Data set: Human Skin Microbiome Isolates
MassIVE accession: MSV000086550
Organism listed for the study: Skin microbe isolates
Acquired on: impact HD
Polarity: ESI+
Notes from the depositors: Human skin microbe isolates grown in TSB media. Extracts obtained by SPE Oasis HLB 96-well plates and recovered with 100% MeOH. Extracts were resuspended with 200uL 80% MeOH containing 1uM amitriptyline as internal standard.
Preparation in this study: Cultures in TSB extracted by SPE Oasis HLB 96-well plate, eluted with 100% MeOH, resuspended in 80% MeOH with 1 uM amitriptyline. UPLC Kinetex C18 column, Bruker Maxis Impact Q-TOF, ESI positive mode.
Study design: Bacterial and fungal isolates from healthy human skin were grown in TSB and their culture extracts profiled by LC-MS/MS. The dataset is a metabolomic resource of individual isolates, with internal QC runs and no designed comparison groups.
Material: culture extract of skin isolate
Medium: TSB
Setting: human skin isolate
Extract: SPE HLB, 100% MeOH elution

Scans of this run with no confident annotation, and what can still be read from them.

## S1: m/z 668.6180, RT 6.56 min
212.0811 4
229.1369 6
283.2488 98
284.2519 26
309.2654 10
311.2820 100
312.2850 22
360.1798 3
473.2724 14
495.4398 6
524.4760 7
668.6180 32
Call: Ion formula probably C41H82NO5+. This scan alone may not settle the call.

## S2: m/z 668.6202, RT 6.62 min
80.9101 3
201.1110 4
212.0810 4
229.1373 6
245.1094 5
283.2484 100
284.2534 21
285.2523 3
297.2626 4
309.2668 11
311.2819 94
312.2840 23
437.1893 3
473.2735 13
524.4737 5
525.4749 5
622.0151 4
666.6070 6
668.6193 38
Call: Ion formula probably C41H82NO5+. This scan alone may not settle the call.

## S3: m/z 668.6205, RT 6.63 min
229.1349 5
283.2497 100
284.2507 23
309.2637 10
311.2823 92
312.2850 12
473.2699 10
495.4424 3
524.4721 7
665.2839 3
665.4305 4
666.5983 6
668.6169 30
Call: Ion formula probably C41H82NO5+. This scan alone may not settle the call. Estimated probability 0.75.

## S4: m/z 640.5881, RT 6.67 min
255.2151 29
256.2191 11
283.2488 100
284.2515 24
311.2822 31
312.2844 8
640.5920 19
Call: Ion formula probably C39H78NO5+.

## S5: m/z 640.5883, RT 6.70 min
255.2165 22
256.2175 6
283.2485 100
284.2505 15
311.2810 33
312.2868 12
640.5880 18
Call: Ion formula probably C39H78NO5+.

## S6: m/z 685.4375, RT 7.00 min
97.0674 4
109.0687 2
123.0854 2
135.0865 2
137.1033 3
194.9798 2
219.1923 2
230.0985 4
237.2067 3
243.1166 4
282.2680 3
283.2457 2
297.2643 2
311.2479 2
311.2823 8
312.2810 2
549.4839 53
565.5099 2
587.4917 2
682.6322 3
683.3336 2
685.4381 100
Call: Composition C42H63NaO4P+; not identified further. Another ion of the same compound would help confirm this.

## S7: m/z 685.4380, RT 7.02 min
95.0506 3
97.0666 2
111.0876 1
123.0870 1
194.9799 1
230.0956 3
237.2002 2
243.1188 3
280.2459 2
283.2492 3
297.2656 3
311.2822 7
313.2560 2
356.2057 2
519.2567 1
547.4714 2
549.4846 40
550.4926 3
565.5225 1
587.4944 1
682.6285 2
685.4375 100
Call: Ion formula probably C37H67O7P2+. This scan alone may not settle the call.

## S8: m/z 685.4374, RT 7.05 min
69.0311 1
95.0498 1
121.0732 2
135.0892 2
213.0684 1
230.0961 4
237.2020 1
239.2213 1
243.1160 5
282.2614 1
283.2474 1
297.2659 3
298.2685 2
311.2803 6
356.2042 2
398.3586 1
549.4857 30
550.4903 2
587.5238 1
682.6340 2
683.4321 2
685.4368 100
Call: Ion formula probably C37H67O7P2+. This scan alone may not settle the call.

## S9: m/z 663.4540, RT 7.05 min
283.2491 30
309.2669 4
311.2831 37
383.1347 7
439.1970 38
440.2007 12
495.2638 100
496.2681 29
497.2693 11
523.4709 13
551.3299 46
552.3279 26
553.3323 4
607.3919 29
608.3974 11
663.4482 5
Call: [M+H]+ of C42H63O4P, probably Tris(2,4-di-tert-butylphenyl)phosphate, CC(C)(C)c1ccc(OP(=O)(Oc2ccc(C(C)(C)C)cc2C(C)(C)C)Oc2ccc(C(C)(C)C)cc2C(C)(C)C)c(C(C)(C)C)c1. Much of the strong signal is not assigned to this ion.

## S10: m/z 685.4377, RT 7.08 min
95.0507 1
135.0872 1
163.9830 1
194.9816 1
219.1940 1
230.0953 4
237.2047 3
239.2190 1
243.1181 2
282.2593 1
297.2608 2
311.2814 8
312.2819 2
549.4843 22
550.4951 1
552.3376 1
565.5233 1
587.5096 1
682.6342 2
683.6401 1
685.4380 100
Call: Ion formula probably C37H67O7P2+. This scan alone may not settle the call.

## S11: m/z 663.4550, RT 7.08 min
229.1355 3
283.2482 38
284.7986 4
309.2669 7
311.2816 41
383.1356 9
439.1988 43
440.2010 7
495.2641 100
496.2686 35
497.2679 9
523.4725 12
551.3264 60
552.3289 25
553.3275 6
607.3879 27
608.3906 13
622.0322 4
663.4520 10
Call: Composition C42H64O4P+; not identified further. This scan alone may not settle the call. Much of the strong signal is not assigned to this ion.

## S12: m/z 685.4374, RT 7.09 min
81.0330 1 C5H5O+
109.0694 1
149.1040 1
215.1228 1
219.1908 1
230.0939 3 C14H14O3+•
237.2019 1
239.2186 1
243.1142 4 C12H20O3P+
280.2500 1
283.2487 2
297.2677 2
311.2825 5
312.2877 1
356.2090 2
369.2570 1 C28H33+
547.4590 1
549.4859 21 C35H65O4+ loss of C2H2O3P2
565.5247 1
682.6315 1
683.6392 1
685.4360 100 C37H67O7P2+ precursor
Call: Ion formula probably C37H67O7P2+. This scan alone may not settle the call. Estimated probability 0.86.

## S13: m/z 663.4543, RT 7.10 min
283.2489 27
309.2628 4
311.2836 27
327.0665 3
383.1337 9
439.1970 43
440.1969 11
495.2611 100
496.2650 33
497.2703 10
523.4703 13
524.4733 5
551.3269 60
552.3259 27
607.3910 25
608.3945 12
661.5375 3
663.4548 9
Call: Composition C42H64O4P+; not identified further. This scan alone may not settle the call.

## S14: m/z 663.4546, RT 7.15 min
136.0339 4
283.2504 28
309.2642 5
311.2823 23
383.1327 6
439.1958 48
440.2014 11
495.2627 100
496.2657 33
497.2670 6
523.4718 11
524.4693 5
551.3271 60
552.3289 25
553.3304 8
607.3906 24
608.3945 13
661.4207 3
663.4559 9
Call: Composition C42H64O4P+; not identified further. This scan alone may not settle the call.

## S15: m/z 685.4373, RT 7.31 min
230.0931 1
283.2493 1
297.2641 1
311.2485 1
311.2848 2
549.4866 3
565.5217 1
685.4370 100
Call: Ion formula probably C37H67O7P2+. This scan alone may not settle the call.
